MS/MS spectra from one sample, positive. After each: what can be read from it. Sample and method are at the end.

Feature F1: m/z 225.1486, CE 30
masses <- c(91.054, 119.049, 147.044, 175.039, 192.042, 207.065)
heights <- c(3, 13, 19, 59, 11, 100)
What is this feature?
Ion formula C13H21O3+; adduct and structure open. This scan alone may not settle the call. Much of the strong signal is not assigned to this ion. The spectrum may be mixed. It comes off at 3.2 min.

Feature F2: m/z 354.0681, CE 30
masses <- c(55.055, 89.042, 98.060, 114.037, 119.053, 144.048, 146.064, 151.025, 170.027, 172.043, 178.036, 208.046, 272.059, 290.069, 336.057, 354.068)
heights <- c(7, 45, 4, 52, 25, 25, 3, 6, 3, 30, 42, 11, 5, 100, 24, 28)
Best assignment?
Neutral losses: H2O to 336.057, C6H8O6 to 178.036. Formula candidates: C12H20NO7S2+, score 0.52. Under C12H20NO7S2+: fragments: 336.057 C12H18NO6S2+, 290.069 C11H16NO6S+, 272.059 C11H14NO5S+, 172.043 C7H10NO2S+, 144.048 C6H10NOS+, 119.053 C5H11OS+, 114.037 C5H8NS+, 89.042 C4H9S+, 55.055 C4H7+. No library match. It comes off at 3.2 min.

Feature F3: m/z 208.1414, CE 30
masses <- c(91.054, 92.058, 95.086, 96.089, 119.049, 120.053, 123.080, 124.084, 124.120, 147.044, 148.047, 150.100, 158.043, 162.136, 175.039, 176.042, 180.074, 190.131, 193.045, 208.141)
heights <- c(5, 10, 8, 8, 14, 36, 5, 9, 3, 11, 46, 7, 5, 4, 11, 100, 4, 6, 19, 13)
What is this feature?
Ion formula C13H19O2+; adduct and structure open. What was isolated is the M+1 isotope of that ion. The spectrum may be mixed. It comes off at 3.2 min.

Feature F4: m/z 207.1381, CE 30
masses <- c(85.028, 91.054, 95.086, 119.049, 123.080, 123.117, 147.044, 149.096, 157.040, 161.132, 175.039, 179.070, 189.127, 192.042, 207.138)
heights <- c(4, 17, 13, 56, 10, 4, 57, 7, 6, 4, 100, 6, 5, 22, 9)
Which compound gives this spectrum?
Ion formula probably C13H19O2+. Much of the strong signal is not assigned to this ion. The spectrum may be mixed. It comes off at 3.2 min.

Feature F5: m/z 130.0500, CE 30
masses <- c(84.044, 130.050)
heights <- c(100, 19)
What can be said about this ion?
Likely formula C5H7NO3 ([M+H]+, ion C5H8NO3+). (p = 0.71). It comes off at 3.3 min.
Annotated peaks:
84.044 = C4H6NO+ (CH2O2 lost)
130.050 = C5H8NO3+ precursor
Candidates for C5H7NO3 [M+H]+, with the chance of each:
Pyroglutamic acid, O=C1CCC(C(=O)O)N1: 30%
2-methylidene-1,3-oxazolidine-4-carboxylic acid, C=C1NC(C(=O)O)CO1: 4%
something else: 66%

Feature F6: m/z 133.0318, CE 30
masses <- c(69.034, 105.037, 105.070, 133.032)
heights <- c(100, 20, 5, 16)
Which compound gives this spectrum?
Ion formula probably C5H9O2S+. (p = 0.81). It comes off at 3.3 min.
Annotated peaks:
69.034 = C4H5O+ (CH4OS lost)
105.037 = C4H9OS+ (CO lost)
133.032 = C5H9O2S+ precursor
Candidates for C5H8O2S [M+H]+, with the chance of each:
methylsulfanyl 2-methylprop-2-enoate, C=C(C)C(=O)OSC: 37%
something else: 63%

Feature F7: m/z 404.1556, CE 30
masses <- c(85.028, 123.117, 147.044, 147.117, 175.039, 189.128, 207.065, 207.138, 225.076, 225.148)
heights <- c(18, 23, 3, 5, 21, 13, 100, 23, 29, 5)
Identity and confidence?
[M+NH4]+ of C17H22O10; a weak lead is Sinapic acid O-glucoside, COc1cc(C=CC(=O)O)cc(OC)c1OC1OC(CO)C(O)C(O)C1O or something close to it. (p = 0.52). It comes off at 3.3 min.
Annotated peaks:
85.028 = C4H5O2+
123.117 = C9H15+
147.117 = C11H15+
175.039 = C10H7O3+
189.128 = C13H17O+
207.065 = C11H11O4+
207.138 = C13H19O2+
225.076 = C11H13O5+
225.148 = C13H21O3+
Candidates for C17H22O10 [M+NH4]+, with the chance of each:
Sinapic acid O-glucoside, COc1cc(C=CC(=O)O)cc(OC)c1OC1OC(CO)C(O)C(O)C1O: 25%
Sinapoylhexoside, COc1cc(C=CC(=O)OC2OC(CO)C(O)C(O)C2O)cc(OC)c1O: 24%
something else: 51%

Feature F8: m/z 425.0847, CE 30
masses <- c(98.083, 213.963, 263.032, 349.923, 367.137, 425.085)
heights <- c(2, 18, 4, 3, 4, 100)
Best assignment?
Ion formula C17H22KO10+; adduct and structure open. This ion alone may not settle the call. It comes off at 3.3 min.

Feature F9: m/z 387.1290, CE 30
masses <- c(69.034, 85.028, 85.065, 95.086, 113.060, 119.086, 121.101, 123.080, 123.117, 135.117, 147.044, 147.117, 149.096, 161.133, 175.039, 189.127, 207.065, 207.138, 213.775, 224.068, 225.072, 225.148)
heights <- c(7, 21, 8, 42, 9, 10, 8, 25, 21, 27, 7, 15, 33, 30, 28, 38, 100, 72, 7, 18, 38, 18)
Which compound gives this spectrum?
[M+H]+ of C17H22O10; a weak lead is Sinapoylhexoside, COc1cc(C=CC(=O)OC2OC(CO)C(O)C(O)C2O)cc(OC)c1O or something close to it. (p = 0.57) The spectrum may be mixed. It comes off at 3.3 min.
Annotated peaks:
69.034 = C4H5O+
85.028 = C4H5O2+
85.065 = C5H9O+
95.086 = C7H11+
113.060 = C6H9O2+
119.086 = C9H11+
121.101 = C9H13+
123.080 = C8H11O+
123.117 = C9H15+
135.117 = C10H15+
147.044 = C9H7O2+
147.117 = C11H15+
149.096 = C10H13O+
161.133 = C12H17+
175.039 = C10H7O3+
189.127 = C13H17O+
207.065 = C11H11O4+
207.138 = C13H19O2+
224.068 = C11H12O5+•
225.148 = C13H21O3+

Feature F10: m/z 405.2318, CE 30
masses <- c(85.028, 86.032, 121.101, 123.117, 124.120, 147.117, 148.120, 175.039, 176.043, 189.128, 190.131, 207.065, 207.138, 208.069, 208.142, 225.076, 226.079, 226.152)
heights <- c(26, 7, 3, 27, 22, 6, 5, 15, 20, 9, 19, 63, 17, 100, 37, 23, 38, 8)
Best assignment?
Ion formula C19H34NO8+; adduct and structure open. What was isolated is the M+1 isotope of that ion. It comes off at 3.3 min.

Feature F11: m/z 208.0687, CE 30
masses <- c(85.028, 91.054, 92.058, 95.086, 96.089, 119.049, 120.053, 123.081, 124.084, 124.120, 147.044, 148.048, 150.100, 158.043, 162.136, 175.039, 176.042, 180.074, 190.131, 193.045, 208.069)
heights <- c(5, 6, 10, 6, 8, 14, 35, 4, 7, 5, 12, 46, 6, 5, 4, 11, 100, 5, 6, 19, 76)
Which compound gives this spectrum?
Ion formula C11H11O4+; adduct and structure open. What was isolated is the M+1 isotope of that ion. It comes off at 3.3 min.

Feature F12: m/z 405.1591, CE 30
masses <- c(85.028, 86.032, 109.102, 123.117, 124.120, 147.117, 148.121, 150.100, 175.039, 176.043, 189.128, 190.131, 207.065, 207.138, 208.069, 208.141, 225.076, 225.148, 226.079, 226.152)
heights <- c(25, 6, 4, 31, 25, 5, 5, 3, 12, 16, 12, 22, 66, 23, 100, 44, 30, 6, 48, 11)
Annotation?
Ion formula C17H26NO10+; adduct and structure open. What was isolated is the M+1 isotope of that ion. The spectrum may be mixed. It comes off at 3.3 min.

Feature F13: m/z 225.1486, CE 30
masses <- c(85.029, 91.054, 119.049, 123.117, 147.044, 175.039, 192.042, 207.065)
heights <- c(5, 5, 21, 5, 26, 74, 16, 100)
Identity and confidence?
Ion formula C13H21O3+; adduct and structure open. This scan alone may not settle the call. Much of the strong signal is not assigned to this ion. The spectrum may be mixed. It comes off at 3.3 min.

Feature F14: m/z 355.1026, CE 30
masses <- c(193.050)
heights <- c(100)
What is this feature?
Likely Scopolin, COc1cc2ccc(=O)oc2cc1OC1OC(CO)C(O)C(O)C1O or a close isomer (C16H18O9, [M+H]+). (p = 0.80). It comes off at 3.3 min.
Annotated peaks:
193.050 = C10H9O4+
Candidates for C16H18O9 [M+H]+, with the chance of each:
Scopolin, COc1cc2ccc(=O)oc2cc1OC1OC(CO)C(O)C(O)C1O: 30%
Magnolioside, COc1cc2oc(=O)ccc2cc1OC1OC(CO)C(O)C(O)C1O: 3%
something else: 67%

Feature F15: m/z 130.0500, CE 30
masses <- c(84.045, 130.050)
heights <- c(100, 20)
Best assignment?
Ion formula C5H8NO3+; adduct and structure open. This scan alone may not settle the call. (p = 0.98). It comes off at 3.3 min.
Annotated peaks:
84.045 = C4H6NO+ (CH2O2 lost)
130.050 = C5H8NO3+ precursor
Candidates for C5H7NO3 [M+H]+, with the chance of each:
Pyroglutamic acid, O=C1CCC(C(=O)O)N1: 32%
(3-methyl-4-oxoazetidin-2-yl) formate, CC1C(=O)NC1OC=O: 5%
something else: 63%

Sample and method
Organism or sample type: Arabidopsis thaliana
Instrument: Thermo Q Exactive HF hybrid Orbitrap
Method: HILIC amide, positive mode
Material: plant tissue
Project: Arabidopsis Nit1 knockout metabolomics
Repository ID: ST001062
